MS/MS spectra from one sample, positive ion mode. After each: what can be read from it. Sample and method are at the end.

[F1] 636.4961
**MAJOR [over 25%]** 104.1071 [C5H14NO+] 184.0736 [C5H15NO4P+] 636.4960 [precursor]
**MINOR [up to 25%]** 618.4837 [C34H69NO6P+ loss of H2O] 86.0967 [C5H12N+] 60.9660
-> A weak lead: LPC 26:0, C34H70NO7P, [M+H]+. (p = 0.57).

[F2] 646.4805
**MAJOR [over 25%]** 339.2898 [C21H39O3+] 308.1982 [C14H31NO4P+]
**MINOR [up to 25%]** 84.7339 166.4970 95.5730 63.7726 50.0201 111.8121 58.3860
-> Likely the lipid PE 30:0 (C35H70NO8P, [M+H-H2O]+). (p = 0.75).

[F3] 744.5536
**MAJOR [over 25%]** 184.0735 [C5H15NO4P+]
**MINOR [up to 25%]** 744.5531 [precursor] 86.0965
-> Likely formula C41H78NO8P ([M+H]+, ion C41H79NO8P+). Class: Glycerophospholipids. (p = 0.89).

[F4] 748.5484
**MAJOR [over 25%]** 184.0734 [C5H15NO4P+] 496.3398 [C24H51NO7P+]
**MINOR [up to 25%]** 748.5467 [precursor] 104.1070 [C5H14NO+] 86.0965 [C5H12N+] 563.5067 496.2740 435.9003 70.9672 159.9144 59.0495 125.8586 74.0536 243.2015
-> A weak lead: PC 32:1;O, C40H78NO9P, [M+H]+. (p = 0.60).

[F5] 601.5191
**MAJOR [over 25%]** 601.5186 [precursor] 313.2736 [C19H37O3+] 341.3047 [C21H41O3+] 95.0855 [C7H11+] 81.0699 [C6H9+] 57.0702 [C4H9+] 71.0856 [C5H11+] 93.0699 [C7H9+]
**MINOR [up to 25%]** 109.1012 [C8H13+] 121.1013 [C9H13+] 85.1012 [C6H13+] 79.0542 [C6H7+] 107.0855 [C8H11+] 83.0856 [C6H11+] 67.0544 [C5H7+] 177.1640 [C13H21+] 97.1013 [C7H13+] 123.1166 [C9H15+]
-> Tentative composition C39H69O4+. (p = 0.78).

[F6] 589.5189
**MAJOR [over 25%]** 589.5164 [precursor]
**MINOR [up to 25%]** 313.2729 [C19H37O3+] 95.0857 [C7H11+] 378.1229 547.8213 278.9518 69.0699 [C5H9+] 57.0704 [C4H9+] 141.8418 71.0863 [C5H11+]
-> Tentative composition C38H69O4+. (p = 0.71).

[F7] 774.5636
**MAJOR [over 25%]** 184.0735 [C5H15NO4P+]
**MINOR [up to 25%]** 522.3560 [C26H53NO7P+] 104.1071 [C5H14NO+] 774.5657 [precursor] 496.3413 [C24H51NO7P+] 86.0964 589.5248 504.3437 494.3242
-> A weak lead: PC 34:2;O, C42H80NO9P, [M+H]+. (p = 0.63).

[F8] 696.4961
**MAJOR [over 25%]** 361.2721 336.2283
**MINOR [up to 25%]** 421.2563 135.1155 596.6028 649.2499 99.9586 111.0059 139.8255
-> The ion is C39H71NO7P+.

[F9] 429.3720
**MAJOR [over 25%]** 165.0911 [C10H13O2+] 429.3715 [precursor]
**MINOR [up to 25%]** 163.1114 [C11H15O+] 205.1234 [C13H17O2+] 223.8341 219.1393 57.0860 83.9156 67.0992
-> Tentative composition C29H49O2+. (p = 0.55).
Chance of each structure for C29H48O2 [M+H]+: Cc1c(C)c2c(c(C)c1O)C=CC(C)(CCCC(C)CCCC(C)CCCC(C)C)O2, p=0.30 | Cc1c(C)c2c(c(C)c1O)CCC(C)(CCCC(C)CCCC(C)CCC1CC1C)O2, p=0.05 | other, p=0.65

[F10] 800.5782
**MAJOR [over 25%]** 184.0733 [C5H15NO4P+]
**MINOR [up to 25%]** 522.3508 759.2644 209.9305 374.7982 66.0842
-> A weak lead: PC 36:3;O, C44H82NO9P, [M+H]+. This scan alone may not settle the call. (p = 0.64).

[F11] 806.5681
**MAJOR [over 25%]** 184.0734 [C5H15NO4P+]
**MINOR [up to 25%]** 86.0964 806.5695 [precursor]
-> Likely formula C46H80NO8P ([M+H]+, ion C46H81NO8P+). Class: Glycerophospholipids. (p = 0.88).

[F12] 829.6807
**MAJOR [over 25%]** 184.0733 [C5H15NO4P+]
**MINOR [up to 25%]** 646.9802 327.4004 104.1064
-> Tentative composition C47H94N2O7P+. (p = 0.86).

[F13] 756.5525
**MAJOR [over 25%]** 184.0734 [C5H15NO4P+]
**MINOR [up to 25%]** 756.5530 [precursor] 86.0965
-> Likely formula C42H78NO8P ([M+H]+, ion C42H79NO8P+). Class: Glycerophospholipids. (p = 0.89).

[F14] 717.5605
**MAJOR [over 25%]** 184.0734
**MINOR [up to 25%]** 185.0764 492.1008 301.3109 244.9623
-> Likely the lipid PC O-32:2 (C40H78NO7P, [M+H]+). What was isolated is the M+1 isotope of that ion. (p = 0.81).

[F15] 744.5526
**MAJOR [over 25%]** 184.0735 [C5H15NO4P+]
**MINOR [up to 25%]** 744.5538 [precursor] 86.0965
-> Likely formula C41H78NO8P ([M+H]+, ion C41H79NO8P+). Class: Glycerophospholipids. (p = 0.89).

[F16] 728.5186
**MAJOR [over 25%]** 146.9818 [C2H5NaO4P+] 545.4541 [C33H62NaO4+] 728.5189 [precursor] 669.4486 [C35H67NaO8P+ loss of C3H9N] 523.4723 86.0966 [C5H12N+]
**MINOR [up to 25%]** 184.0735 680.0598 363.8946 467.4012 465.5655 70.0986 105.8655
-> Likely formula C38H76NO8P ([M+Na]+, ion C38H76NNaO8P+). Class: Glycerophospholipids. (p = 0.88).

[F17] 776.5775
**MAJOR [over 25%]** 184.0733 [C5H15NO4P+]
**MINOR [up to 25%]** 776.5737 [precursor] 104.1075 329.9384 531.6360 205.9566 452.3475 185.0786 215.1198 410.2740 140.8518 128.8620
-> Likely the lipid PC 34:1;O (C42H82NO9P, [M+H]+). (p = 0.73).

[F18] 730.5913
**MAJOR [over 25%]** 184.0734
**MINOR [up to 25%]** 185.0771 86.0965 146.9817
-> Likely the lipid SM 36:2;O2 (C41H81N2O6P, [M+H]+). What was isolated is the M+1 isotope of that ion. (p = 0.85).

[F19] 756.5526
**MAJOR [over 25%]** 184.0733 [C5H15NO4P+]
**MINOR [up to 25%]** 756.5502 [precursor] 86.0964
-> Likely formula C42H78NO8P ([M+H]+, ion C42H79NO8P+). Class: Glycerophospholipids. (p = 0.88).

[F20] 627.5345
**MAJOR [over 25%]** 341.3050 [C21H41O3+] 627.5350 [precursor] 95.0856 [C7H11+]
**MINOR [up to 25%]** 57.0702 [C4H9+] 81.0699 [C6H9+] 119.0856 [C9H11+] 71.0857 [C5H11+] 109.1012 [C8H13+] 203.1792 [C15H23+] 85.1013 [C6H13+] 91.0544 [C7H7+] 97.1015 [C7H13+] 93.0700 [C7H9+] 67.0545 [C5H7+] 105.0701 [C8H9+] 83.0855 [C6H11+] 79.0542 [C6H7+] 133.1013 [C10H13+]
-> Tentative composition C41H71O4+. (p = 0.51).

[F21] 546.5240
**MAJOR [over 25%]** 528.5132 [C36H66NO+ loss of H2O] 546.5239 [precursor]
**MINOR [up to 25%]** 308.2954 [C20H38NO+] 535.6386 346.0678 323.1162 217.0867 262.2547
-> Tentative composition C36H68NO2+. (p = 0.64).

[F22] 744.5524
**MAJOR [over 25%]** 184.0735 [C5H15NO4P+]
**MINOR [up to 25%]** 744.5519 [precursor] 86.0965 91.3669
-> Likely formula C41H78NO8P ([M+H]+, ion C41H79NO8P+). (p = 0.89).

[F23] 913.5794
**MAJOR [over 25%]** 653.5515 [C43H73O4+]
**MINOR [up to 25%]** 369.2766 [C18H42O5P+] 540.7176 550.6255 653.4571 [C37H66O7P+] 341.3055 [C21H41O3+] 623.1531 97.9545 67.0711
-> Likely the lipid PI 40:5 (C49H85O13P, [M+H]+). (p = 0.80).

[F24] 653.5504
**MAJOR [over 25%]** 653.5520 [precursor] 81.0699 [C6H9+] 95.0856 [C7H11+]
**MINOR [up to 25%]** 71.0858 [C5H11+] 57.0702 [C4H9+] 85.1011 [C6H13+] 119.0855 [C9H11+] 91.0542 [C7H7+] 79.0543 [C6H7+] 105.0699 [C8H9+] 67.0545 [C5H7+] 109.1013 [C8H13+] 117.0696 [C9H9+] 83.0853 [C6H11+] 107.0857 [C8H11+] 131.0854 [C10H11+] 93.0702 [C7H9+] 97.1015 [C7H13+]
-> Likely formula C43H74O5 ([M+H-H2O]+, ion C43H73O4+). Class: Glycerolipids. (p = 0.86).

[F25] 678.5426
**MAJOR [over 25%]** 184.0734 [C5H15NO4P+]
**MINOR [up to 25%]** 157.8464 138.8492 57.0336
-> Likely the lipid PC O-29:0 (C37H76NO7P, [M+H]+). (p = 0.81).

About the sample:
Sample origin: Homo sapiens
Mass spectrometer: Thermo Q Exactive Orbitrap
Sample metadata: strain: 22Rv1; material: prostate cancer cells; genotype: THEM6 knockout 2 (CRISPR); extract: butanol-methanol 1:1; condition: 22rv1_T6_KO2; chromatography: Reversed phase; Acquity CSH C18 (100 x 2.1mm, 1.7um)
Dataset: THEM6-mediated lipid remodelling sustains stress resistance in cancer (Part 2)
